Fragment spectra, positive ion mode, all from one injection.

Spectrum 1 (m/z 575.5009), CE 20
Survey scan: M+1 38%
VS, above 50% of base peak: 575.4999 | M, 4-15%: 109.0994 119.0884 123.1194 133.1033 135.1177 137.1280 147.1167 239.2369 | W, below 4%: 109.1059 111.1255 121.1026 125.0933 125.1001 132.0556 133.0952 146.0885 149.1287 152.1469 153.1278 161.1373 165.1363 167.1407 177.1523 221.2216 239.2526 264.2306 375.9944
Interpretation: Ion formula probably C37H67O4+. It comes off at 3.8 min.

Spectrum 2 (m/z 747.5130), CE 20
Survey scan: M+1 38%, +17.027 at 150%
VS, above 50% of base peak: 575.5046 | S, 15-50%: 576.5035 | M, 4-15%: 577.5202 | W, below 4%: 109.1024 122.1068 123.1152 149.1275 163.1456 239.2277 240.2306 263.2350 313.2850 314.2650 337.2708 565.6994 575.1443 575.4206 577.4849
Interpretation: Ion C40H76O10P+, likely [M+H]+ of C40H75O10P; structure open. (p = 0.82). It comes off at 3.8 min.
Peak formulas, by exact mass: 577.5202 C37H69O4+ loss of C3H7O6P; 575.5046 C37H67O4+ loss of C3H9O6P

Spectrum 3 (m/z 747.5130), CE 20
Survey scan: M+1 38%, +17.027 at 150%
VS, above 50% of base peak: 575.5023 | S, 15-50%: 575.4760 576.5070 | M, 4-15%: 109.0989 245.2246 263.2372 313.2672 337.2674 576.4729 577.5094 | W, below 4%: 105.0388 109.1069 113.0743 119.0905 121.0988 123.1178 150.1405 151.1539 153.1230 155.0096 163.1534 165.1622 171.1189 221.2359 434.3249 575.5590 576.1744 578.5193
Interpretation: Ion C40H76O10P+, likely [M+H]+ of C40H75O10P; structure open. Class: Glycerophospholipids. (p = 0.93). It comes off at 3.8 min.
Peak formulas, by exact mass: 575.5023 C37H67O4+ loss of C3H9O6P; 575.4760 C33H68O5P+ loss of C7H8O5; 263.2372 C18H31O+

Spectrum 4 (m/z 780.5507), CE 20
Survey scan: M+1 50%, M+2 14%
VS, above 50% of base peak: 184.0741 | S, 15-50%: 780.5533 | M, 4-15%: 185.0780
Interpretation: Ion C44H79NO8P+, likely [M+H]+ of C44H78NO8P; structure open. A better scan would help confirm this. (p = 0.90). It comes off at 3.9 min.
Peak formulas, by exact mass: 780.5533 precursor; 184.0741 C5H15NO4P+

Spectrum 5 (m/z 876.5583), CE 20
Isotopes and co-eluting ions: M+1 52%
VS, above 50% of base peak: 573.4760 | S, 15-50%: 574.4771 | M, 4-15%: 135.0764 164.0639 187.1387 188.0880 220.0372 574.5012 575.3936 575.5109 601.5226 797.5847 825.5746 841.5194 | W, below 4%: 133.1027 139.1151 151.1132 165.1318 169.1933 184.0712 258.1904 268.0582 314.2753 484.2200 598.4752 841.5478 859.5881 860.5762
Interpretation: Ion formula probably C45H83NO13P+. (p = 0.58). It comes off at 3.9 min.
Peak formulas, by exact mass: 841.5194 C45H78O12P+ loss of H2O + NH3; 574.5012 C33H68NO6+; 220.0372 C7H11NO5P+

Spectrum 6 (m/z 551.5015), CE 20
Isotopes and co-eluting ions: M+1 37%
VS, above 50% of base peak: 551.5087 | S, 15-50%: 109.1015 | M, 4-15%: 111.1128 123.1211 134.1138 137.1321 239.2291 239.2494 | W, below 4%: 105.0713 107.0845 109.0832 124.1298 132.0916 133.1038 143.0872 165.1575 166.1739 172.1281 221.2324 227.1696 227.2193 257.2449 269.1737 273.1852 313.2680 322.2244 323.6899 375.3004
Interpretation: Low-mass fragments fit 137.1321 C10H17+, 109.1015 C8H13+. No confident formula. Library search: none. It comes off at 4.0 min.

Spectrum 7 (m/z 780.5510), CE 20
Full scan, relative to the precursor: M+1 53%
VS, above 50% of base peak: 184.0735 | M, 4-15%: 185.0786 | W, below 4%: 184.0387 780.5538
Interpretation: Ion C44H79NO8P+, likely [M+H]+ of C44H78NO8P; structure open. (p = 0.81). It comes off at 4.0 min.
Peak formulas, by exact mass: 780.5538 precursor; 184.0735 C5H15NO4P+

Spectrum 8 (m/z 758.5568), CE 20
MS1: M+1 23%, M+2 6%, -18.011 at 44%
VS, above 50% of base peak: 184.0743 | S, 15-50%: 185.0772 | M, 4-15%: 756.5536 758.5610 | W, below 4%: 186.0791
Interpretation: Probably PC 34:3, C42H78NO8P, as [M+H]+. What was isolated is the M+2 isotope of that ion. (p = 0.88). It comes off at 4.0 min.

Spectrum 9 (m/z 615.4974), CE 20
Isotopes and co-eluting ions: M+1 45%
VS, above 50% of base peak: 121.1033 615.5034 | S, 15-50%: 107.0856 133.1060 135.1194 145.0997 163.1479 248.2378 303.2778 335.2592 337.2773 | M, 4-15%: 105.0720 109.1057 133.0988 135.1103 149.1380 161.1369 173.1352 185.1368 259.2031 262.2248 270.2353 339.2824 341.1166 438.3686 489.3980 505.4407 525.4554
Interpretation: Low-mass fragments fit 163.1479 C12H19+, 107.0856 C8H11+. No confident formula. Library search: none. It comes off at 4.0 min.

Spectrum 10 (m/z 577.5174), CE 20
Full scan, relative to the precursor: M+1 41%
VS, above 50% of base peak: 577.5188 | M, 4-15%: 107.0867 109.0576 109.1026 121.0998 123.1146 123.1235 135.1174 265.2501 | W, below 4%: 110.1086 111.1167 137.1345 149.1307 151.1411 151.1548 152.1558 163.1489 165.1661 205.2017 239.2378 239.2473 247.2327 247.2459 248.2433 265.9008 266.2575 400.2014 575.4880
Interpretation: Ion formula probably C37H69O4+. A better scan would help confirm this. It comes off at 4.0 min.

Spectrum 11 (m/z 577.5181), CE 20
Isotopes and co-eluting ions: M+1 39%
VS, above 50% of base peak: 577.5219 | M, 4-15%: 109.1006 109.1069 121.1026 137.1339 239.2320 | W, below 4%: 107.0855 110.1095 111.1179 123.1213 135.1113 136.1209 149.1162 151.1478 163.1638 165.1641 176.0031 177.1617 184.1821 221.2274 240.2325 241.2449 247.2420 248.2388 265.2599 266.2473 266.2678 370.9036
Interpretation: Ion formula probably C37H69O4+. It comes off at 4.0 min.

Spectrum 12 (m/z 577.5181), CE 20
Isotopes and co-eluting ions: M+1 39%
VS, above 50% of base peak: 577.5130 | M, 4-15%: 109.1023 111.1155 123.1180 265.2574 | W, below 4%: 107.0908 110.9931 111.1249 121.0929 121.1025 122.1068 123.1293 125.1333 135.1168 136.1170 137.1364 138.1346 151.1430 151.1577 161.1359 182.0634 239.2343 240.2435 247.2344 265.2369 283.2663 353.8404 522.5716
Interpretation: Low-mass fragments fit 135.1168 C10H15+, 125.1333 C9H17+, 109.1023 C8H13+. No confident formula. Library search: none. It comes off at 4.1 min.

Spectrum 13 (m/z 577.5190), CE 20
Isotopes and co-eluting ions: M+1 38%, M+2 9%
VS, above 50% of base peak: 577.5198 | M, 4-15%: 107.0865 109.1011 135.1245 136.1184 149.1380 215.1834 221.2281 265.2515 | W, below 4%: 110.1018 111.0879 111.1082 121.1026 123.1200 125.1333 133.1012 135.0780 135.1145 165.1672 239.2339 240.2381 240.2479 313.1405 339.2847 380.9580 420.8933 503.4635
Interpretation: Ion formula probably C37H69O4+. It comes off at 4.1 min.

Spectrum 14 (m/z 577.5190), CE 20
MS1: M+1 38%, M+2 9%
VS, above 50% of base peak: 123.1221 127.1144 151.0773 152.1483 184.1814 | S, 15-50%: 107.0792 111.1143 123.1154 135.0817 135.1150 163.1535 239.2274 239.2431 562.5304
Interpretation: Ion formula probably C37H69O4+. A better scan would help confirm this. It comes off at 4.1 min.

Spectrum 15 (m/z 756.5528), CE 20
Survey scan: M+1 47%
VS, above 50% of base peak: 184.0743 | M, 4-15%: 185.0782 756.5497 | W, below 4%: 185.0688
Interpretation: Ion C42H79NO8P+, likely [M+H]+ of C42H78NO8P; structure open. (p = 0.81). It comes off at 4.1 min.
Peak formulas, by exact mass: 756.5497 precursor; 184.0743 C5H15NO4P+

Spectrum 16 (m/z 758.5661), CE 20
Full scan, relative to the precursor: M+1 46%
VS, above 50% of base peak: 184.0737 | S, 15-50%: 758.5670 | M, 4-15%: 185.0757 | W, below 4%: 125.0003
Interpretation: Tentatively the lipid PC 34:2 (C42H80NO8P, [M+H]+). (p = 0.54). It comes off at 4.1 min.
Peak formulas, by exact mass: 758.5670 precursor; 184.0737 C5H15NO4P+

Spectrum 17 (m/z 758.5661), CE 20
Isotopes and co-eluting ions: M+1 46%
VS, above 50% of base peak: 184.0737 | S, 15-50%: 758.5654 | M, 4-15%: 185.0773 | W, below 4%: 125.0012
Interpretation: Tentatively the lipid PC 34:2 (C42H80NO8P, [M+H]+). (p = 0.54). It comes off at 4.2 min.
Peak formulas, by exact mass: 758.5654 precursor; 184.0737 C5H15NO4P+

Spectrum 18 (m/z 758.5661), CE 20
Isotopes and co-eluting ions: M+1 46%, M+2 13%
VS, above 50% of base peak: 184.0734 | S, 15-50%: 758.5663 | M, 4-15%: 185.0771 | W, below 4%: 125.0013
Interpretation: Tentatively the lipid PC 34:2 (C42H80NO8P, [M+H]+). (p = 0.54). It comes off at 4.2 min.
Peak formulas, by exact mass: 758.5663 precursor; 184.0734 C5H15NO4P+

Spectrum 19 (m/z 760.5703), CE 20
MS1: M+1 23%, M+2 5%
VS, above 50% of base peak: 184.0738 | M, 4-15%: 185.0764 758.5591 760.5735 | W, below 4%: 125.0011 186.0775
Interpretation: Probably PC 34:2, C42H80NO8P, as [M+H]+. What was isolated is the M+2 isotope of that ion. (p = 0.80). It comes off at 4.2 min.

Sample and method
Listed for the study as a whole: Oryza sativa, blank sample, Lactuca sativa var. capitata, Allium cepa
Acquired on: Waters Xevo G2 Q-Tof
Sample metadata: tissue: fruit storage parenchyma(fruit flesh); organism: Cucurbita maxima
Data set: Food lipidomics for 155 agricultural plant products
